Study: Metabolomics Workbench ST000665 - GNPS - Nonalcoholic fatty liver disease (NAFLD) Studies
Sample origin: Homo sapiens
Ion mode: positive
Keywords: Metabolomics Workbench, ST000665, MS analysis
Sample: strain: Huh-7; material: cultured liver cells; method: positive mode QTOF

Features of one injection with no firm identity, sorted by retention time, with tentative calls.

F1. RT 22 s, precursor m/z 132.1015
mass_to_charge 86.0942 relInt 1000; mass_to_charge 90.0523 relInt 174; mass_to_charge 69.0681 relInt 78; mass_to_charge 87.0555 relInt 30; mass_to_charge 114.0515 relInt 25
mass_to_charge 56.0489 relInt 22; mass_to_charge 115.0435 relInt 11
Tentative composition C6H14NO2+. The call may need more than this one scan.

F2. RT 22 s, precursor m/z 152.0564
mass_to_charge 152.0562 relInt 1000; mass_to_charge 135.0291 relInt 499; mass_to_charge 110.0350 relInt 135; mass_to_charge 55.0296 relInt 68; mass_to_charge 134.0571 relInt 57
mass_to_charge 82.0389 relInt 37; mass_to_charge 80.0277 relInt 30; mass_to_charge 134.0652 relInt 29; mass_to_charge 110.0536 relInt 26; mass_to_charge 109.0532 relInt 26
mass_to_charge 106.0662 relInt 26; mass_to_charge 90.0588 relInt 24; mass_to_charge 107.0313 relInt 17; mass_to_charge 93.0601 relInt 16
Neutral losses: NH3 to 135.0291. Fragments with one fitting formula: 110.0350 C4H4N3O+, 55.0296 C2H3N2+.

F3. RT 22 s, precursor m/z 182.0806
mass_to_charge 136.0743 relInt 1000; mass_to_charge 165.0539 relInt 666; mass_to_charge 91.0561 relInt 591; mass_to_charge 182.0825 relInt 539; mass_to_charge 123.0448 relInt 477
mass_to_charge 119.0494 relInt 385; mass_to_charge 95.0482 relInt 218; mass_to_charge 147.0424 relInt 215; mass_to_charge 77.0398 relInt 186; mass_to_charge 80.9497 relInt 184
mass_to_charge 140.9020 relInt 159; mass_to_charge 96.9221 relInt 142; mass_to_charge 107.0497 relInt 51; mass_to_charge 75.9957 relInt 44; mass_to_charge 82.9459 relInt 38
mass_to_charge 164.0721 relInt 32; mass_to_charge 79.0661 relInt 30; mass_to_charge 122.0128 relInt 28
Composition C9H12NO3+; not identified further. This scan alone may not settle the call.

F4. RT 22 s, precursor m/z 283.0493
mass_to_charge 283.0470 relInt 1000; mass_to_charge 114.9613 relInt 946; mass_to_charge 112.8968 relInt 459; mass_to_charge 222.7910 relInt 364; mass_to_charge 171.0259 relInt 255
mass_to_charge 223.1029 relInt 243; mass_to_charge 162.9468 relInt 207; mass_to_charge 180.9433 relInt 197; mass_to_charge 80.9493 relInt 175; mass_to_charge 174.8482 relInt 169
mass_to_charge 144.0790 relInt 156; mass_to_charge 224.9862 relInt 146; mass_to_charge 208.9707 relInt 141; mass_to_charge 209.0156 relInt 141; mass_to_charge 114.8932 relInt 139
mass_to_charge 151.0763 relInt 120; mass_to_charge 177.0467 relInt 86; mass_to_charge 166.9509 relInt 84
Likely inorganic or metal-containing ion. (p = 0.65)

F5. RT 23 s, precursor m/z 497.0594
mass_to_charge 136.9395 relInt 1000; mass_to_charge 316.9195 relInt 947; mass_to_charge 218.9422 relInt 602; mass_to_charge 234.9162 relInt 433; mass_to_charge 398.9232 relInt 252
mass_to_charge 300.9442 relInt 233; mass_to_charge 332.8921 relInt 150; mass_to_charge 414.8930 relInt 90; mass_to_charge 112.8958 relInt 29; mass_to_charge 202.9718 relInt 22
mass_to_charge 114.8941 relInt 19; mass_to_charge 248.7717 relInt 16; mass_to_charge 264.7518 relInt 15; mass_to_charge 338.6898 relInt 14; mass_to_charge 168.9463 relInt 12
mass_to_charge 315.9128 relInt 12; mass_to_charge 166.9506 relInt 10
Likely inorganic or metal-containing ion. (p = 0.80)

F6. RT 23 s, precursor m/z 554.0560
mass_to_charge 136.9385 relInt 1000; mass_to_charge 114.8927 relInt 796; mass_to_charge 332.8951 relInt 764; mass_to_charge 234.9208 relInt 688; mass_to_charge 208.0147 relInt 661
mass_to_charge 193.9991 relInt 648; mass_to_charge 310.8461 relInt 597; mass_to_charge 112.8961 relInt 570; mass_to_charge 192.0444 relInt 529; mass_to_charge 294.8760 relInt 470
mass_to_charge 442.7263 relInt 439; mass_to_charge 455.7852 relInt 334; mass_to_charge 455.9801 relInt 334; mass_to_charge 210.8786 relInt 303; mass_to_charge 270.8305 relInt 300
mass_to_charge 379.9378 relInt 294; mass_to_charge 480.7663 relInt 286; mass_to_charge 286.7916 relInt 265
Likely inorganic or metal-containing ion. (p = 0.65)

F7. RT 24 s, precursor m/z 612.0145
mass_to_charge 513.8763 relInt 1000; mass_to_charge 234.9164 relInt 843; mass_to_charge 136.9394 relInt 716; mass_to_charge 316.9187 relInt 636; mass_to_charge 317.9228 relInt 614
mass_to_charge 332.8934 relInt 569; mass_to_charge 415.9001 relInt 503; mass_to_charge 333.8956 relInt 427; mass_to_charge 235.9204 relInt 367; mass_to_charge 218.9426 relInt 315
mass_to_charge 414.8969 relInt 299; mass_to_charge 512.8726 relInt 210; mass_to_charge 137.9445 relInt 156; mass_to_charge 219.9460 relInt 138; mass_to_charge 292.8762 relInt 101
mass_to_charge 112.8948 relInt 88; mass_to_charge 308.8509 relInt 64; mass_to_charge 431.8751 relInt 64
Likely inorganic or metal-containing ion. (p = 0.80)

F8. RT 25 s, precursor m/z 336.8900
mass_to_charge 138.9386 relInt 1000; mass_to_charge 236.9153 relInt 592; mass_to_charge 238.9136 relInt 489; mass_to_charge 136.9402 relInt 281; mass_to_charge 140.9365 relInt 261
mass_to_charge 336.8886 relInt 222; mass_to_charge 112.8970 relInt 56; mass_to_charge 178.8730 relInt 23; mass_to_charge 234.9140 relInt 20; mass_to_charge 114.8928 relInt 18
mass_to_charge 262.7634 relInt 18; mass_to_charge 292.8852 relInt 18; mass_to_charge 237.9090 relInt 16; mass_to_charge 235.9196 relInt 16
Likely inorganic or metal-containing ion. (p = 0.80)

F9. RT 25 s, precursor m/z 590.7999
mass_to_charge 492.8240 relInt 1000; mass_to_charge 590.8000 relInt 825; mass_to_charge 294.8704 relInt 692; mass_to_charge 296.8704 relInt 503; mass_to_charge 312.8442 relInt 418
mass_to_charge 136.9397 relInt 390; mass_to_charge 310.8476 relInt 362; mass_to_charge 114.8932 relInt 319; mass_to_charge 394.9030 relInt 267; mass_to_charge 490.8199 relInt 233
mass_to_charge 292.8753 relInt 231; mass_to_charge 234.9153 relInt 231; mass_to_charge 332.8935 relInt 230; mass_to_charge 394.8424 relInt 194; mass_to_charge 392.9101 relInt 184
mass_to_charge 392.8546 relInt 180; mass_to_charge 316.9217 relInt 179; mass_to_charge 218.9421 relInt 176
Likely inorganic or metal-containing ion. (p = 0.80)

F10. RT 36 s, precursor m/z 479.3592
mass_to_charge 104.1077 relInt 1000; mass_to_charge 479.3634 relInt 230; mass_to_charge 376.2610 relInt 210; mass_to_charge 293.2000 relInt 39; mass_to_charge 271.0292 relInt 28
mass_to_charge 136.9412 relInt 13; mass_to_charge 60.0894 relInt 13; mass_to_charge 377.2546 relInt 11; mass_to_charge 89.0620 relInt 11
Fragments with one fitting formula: 104.1077 C5H14NO+. Tentative formulas, best first: C26H47N4O4+ (78% of fragment height).

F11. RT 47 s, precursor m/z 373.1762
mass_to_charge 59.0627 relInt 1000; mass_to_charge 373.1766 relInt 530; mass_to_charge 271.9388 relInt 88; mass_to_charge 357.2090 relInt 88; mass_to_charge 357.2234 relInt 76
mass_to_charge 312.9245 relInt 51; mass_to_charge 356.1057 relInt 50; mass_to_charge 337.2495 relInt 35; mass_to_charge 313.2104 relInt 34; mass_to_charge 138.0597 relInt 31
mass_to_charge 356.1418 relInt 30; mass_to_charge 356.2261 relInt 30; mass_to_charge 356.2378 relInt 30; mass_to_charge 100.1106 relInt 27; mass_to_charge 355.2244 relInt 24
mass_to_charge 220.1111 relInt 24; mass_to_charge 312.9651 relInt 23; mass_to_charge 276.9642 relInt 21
Composition C20H25N2O5+; not identified further. This ion alone may not settle the call.

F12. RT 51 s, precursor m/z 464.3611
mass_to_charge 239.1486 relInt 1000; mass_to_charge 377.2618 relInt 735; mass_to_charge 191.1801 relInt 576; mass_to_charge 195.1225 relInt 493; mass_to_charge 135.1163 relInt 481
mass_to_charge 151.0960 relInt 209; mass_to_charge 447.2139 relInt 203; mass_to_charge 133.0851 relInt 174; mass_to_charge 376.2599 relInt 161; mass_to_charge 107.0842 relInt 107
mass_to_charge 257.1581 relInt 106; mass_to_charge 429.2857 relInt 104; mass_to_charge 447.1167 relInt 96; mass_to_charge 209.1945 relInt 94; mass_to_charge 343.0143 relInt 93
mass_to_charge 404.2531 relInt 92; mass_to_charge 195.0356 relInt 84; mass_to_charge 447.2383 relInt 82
Fragments with one fitting formula: 135.1163 C10H15+.

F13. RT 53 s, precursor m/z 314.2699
mass_to_charge 279.2327 relInt 1000 ann C18H31O2+ (loss of H2O + NH3); mass_to_charge 297.2436 relInt 694 ann C18H33O3+ (loss of NH3); mass_to_charge 183.1377 relInt 292 ann C11H19O2+; mass_to_charge 261.2233 relInt 118; mass_to_charge 251.2363 relInt 105 ann C17H31O+ (loss of CH5NO2)
mass_to_charge 243.2147 relInt 99; mass_to_charge 233.2312 relInt 71; mass_to_charge 121.1003 relInt 65; mass_to_charge 314.2740 relInt 63; mass_to_charge 95.0856 relInt 59 ann C7H11+
mass_to_charge 135.1171 relInt 55 ann C10H15+; mass_to_charge 169.1580 relInt 54; mass_to_charge 81.0714 relInt 53; mass_to_charge 147.1169 relInt 51 ann C11H15+; mass_to_charge 153.1289 relInt 44
mass_to_charge 91.0557 relInt 40; mass_to_charge 165.1302 relInt 38; mass_to_charge 167.1407 relInt 38
C18H36NO3+; most likely C18H32O3 as [M+NH4]+. No structure assigned. (p = 0.85)

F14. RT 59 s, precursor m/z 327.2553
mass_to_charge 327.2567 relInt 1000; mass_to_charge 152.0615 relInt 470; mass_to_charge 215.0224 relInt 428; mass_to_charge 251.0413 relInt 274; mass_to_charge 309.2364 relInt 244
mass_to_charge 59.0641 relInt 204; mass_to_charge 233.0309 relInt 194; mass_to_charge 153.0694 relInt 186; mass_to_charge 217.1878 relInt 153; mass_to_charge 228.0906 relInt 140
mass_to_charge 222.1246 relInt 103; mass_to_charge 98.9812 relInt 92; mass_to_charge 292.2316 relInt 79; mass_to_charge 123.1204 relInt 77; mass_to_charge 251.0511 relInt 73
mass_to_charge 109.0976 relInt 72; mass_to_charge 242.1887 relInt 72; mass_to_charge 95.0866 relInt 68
Fragments with one fitting formula: 95.0866 C7H11+.

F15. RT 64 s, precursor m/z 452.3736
mass_to_charge 311.2582 relInt 1000 ann C19H35O3+; mass_to_charge 399.3247 relInt 666 ann C27H43O2+ (loss of 2 H2O + NH3); mass_to_charge 417.3378 relInt 432 ann C27H45O3+ (loss of H2O + NH3); mass_to_charge 381.3154 relInt 274 ann C27H41O+ (loss of H9NO3); mass_to_charge 452.3694 relInt 143 ann C27H50NO4+ precursor
mass_to_charge 363.3073 relInt 86 ann C27H39+ (loss of H11NO4); mass_to_charge 239.1485 relInt 83; mass_to_charge 143.1062 relInt 58 ann C8H15O2+; mass_to_charge 435.3730 relInt 52; mass_to_charge 323.2787 relInt 44
mass_to_charge 435.3488 relInt 39; mass_to_charge 219.2031 relInt 37; mass_to_charge 253.1939 relInt 36; mass_to_charge 201.1646 relInt 35; mass_to_charge 149.1320 relInt 33
mass_to_charge 285.2602 relInt 31; mass_to_charge 227.1796 relInt 31; mass_to_charge 280.2669 relInt 31
Tentative composition C27H50NO4+. The call may need more than this one scan. (p = 0.67)

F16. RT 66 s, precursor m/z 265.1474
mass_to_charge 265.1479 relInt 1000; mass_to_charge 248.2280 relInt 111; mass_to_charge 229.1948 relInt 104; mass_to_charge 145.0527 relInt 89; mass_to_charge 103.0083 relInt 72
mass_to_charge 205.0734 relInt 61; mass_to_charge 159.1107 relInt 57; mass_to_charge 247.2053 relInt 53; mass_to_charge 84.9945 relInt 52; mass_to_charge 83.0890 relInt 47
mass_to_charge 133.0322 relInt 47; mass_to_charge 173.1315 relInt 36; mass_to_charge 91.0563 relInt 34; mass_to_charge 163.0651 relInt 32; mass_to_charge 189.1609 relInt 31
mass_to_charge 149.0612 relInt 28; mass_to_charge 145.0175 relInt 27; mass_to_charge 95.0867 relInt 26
Unknown.

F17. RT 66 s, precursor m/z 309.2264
mass_to_charge 309.2271 relInt 1000 ann C14H30N4NaO2+ precursor; mass_to_charge 249.1702 relInt 176; mass_to_charge 267.1799 relInt 58 ann C11H24N4NaO2+ (loss of C3H6); mass_to_charge 292.2609 relInt 56; mass_to_charge 152.0984 relInt 52
mass_to_charge 292.2435 relInt 48; mass_to_charge 59.0610 relInt 43 ann C2H7N2+; mass_to_charge 151.0980 relInt 41 ann C7H11N4+; mass_to_charge 292.2277 relInt 32; mass_to_charge 291.2218 relInt 32
mass_to_charge 273.1675 relInt 31; mass_to_charge 267.2113 relInt 31; mass_to_charge 220.1059 relInt 21; mass_to_charge 292.2077 relInt 16; mass_to_charge 90.0641 relInt 13
mass_to_charge 85.1010 relInt 13 ann C6H13+; mass_to_charge 165.0742 relInt 12 ann C5H10N4NaO+; mass_to_charge 193.0085 relInt 10
[M+Na]+ of C14H30N4O2; best candidate, uncertain: N1,N12-Diacetylspermine, CC(=O)NCCCNCCCCNCCCNC(C)=O. This ion alone may not settle the call. (p = 0.68)

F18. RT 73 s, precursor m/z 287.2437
mass_to_charge 287.2447 relInt 1000 ann C14H31N4O2+ precursor; mass_to_charge 171.1493 relInt 822 ann C9H19N2O+ (*CCCCNCCCNC(C)=O); mass_to_charge 100.0765 relInt 488 ann C5H10NO+ (*CCCNC(C)=O); mass_to_charge 269.2334 relInt 78 ann C14H29N4O+ (loss of H2O); mass_to_charge 72.0456 relInt 51
mass_to_charge 112.1132 relInt 13; mass_to_charge 58.0668 relInt 10
[M+H]+ of C14H30N4O2, probably N1,N12-Diacetylspermine, CC(=O)NCCCNCCCCNCCCNC(C)=O. (p = 0.73).
Ranked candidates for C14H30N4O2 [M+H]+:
N1,N12-Diacetylspermine, CC(=O)NCCCNCCCCNCCCNC(C)=O: 0.73
other: 0.27

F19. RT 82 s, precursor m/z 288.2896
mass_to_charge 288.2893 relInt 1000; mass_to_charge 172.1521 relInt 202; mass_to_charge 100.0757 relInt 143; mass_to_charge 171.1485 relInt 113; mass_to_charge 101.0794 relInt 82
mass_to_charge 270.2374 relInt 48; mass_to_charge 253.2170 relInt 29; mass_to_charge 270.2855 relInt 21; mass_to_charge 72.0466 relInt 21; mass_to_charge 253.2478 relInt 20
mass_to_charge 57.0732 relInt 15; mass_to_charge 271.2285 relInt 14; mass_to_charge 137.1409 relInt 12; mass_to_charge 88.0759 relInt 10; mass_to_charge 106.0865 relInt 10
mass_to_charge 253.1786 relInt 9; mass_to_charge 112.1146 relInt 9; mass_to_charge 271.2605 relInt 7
Tentative composition C17H38NO2+.

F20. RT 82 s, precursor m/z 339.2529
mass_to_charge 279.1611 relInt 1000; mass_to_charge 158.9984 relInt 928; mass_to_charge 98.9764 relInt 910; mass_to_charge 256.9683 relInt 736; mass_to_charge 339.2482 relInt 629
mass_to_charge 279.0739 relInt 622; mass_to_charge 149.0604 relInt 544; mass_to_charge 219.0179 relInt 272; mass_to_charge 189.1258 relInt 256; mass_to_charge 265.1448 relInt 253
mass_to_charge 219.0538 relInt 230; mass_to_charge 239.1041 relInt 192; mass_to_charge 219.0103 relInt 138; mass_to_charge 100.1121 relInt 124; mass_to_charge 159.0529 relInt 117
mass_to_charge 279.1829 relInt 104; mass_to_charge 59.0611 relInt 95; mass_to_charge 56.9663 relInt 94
Composition C20H35O4+; not identified further. This ion alone may not settle the call. Some main peaks are unassigned, so the spectrum may be mixed.

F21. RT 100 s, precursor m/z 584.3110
mass_to_charge 584.3109 relInt 1000 ann C28H52KNO7P+ precursor; mass_to_charge 525.2366 relInt 266 ann C25H43KO7P+ (loss of C3H9N); mass_to_charge 496.3399 relInt 134; mass_to_charge 162.9545 relInt 34; mass_to_charge 184.0711 relInt 15
mass_to_charge 582.4348 relInt 10; mass_to_charge 86.0971 relInt 9; mass_to_charge 363.2971 relInt 8; mass_to_charge 497.3383 relInt 8; mass_to_charge 371.2244 relInt 7
mass_to_charge 478.3263 relInt 6; mass_to_charge 390.3031 relInt 5
A weak lead: LPC 20:3, C28H52NO7P, [M+K]+. This ion alone may not settle the call. (p = 0.59)

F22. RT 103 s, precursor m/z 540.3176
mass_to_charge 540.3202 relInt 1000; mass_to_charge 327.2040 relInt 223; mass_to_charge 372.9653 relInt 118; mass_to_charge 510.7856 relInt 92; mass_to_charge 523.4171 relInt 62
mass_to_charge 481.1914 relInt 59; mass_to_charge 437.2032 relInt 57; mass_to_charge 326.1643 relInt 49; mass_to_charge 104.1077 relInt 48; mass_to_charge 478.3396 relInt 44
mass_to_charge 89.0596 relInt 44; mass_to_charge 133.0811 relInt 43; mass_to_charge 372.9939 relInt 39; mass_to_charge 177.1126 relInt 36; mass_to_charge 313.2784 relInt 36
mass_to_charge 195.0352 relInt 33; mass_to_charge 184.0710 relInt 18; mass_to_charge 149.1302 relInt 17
Fragments with one fitting formula: 104.1077 C5H14NO+, 89.0596 C4H9O2+.

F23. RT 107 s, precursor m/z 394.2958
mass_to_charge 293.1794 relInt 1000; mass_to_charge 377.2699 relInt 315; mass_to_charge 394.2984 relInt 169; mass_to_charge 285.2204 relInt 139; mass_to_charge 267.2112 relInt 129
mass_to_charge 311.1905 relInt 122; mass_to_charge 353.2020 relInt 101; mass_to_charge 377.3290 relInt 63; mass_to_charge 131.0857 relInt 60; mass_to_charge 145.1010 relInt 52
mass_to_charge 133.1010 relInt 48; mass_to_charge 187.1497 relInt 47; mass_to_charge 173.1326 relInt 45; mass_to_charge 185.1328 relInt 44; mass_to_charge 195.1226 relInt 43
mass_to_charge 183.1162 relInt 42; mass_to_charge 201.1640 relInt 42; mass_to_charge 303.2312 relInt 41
Tentative composition C23H40NO4+. Some main peaks are unassigned, so the spectrum may be mixed.

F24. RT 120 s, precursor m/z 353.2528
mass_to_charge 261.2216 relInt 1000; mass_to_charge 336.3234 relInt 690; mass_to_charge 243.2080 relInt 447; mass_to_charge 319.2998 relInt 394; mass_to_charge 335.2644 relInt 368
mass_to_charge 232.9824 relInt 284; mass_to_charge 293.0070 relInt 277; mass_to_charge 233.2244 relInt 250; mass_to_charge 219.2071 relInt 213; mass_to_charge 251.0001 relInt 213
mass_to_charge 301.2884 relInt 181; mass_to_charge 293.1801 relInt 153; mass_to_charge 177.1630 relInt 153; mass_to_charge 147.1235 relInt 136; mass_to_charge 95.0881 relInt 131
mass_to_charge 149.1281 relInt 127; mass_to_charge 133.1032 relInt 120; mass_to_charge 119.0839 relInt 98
Fragments with one fitting formula: 149.1281 C6H17N2O2+, 147.1235 C5H15N4O+.

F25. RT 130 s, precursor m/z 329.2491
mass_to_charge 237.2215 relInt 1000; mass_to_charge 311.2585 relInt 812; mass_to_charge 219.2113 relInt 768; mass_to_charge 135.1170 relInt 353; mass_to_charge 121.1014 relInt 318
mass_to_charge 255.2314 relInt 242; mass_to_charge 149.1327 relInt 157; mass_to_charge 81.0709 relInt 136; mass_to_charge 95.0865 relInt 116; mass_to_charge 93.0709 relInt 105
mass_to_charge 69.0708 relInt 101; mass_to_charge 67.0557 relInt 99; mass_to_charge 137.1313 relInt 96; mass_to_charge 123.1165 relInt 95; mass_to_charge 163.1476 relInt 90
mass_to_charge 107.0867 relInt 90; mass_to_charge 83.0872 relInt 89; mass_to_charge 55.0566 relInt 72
Fragments with one fitting formula: 149.1327 C11H17+, 135.1170 C10H15+, 123.1165 C9H15+, 121.1014 C9H13+, 95.0865 C7H11+, 93.0709 C7H9+, 81.0709 C6H9+, 69.0708 C5H9+.
